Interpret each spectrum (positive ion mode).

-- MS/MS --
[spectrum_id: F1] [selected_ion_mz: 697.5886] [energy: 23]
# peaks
* 329.2449 , 11 = C20H34NaO2+
* 369.3511 , 1 = C27H45+
* 697.5880 , 100 = C47H78NaO2+ (precursor)
Call: Likely the lipid CE 20:3 (C47H78O2, [M+Na]+). This ion alone may not settle the call. (p = 0.76). Elutes at 726 s.

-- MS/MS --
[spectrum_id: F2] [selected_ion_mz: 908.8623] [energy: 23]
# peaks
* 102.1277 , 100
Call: The ion is C57H114NO6+. Likely class: Glycerolipids. This scan alone may not settle the call. (p = 0.98). Elutes at 726 s.

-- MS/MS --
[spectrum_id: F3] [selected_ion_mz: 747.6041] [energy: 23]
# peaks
* 184.0735 , 1
* 228.9612 , 1
* 228.9737 , 1
* 257.2867 , 1
* 369.3500 , 1
* 379.2317 , 1
* 379.2607 , 13 = C24H36NaO2+
* 610.3895 , 1
* 679.4931 , 1
* 747.6038 , 100 = C51H80NaO2+ (precursor)
Call: Tentatively the lipid CE 24:6 (C51H80O2, [M+Na]+). This ion alone may not settle the call. (p = 0.69). Elutes at 727 s.

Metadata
Organism or sample type: Homo sapiens
MS platform: Thermo Orbitrap Exploris 240
Material: cultured fibroblast cells
Strain: HFF-hTERT fibroblasts
Treatment: mock infection
Time: 24 hours post infection
Run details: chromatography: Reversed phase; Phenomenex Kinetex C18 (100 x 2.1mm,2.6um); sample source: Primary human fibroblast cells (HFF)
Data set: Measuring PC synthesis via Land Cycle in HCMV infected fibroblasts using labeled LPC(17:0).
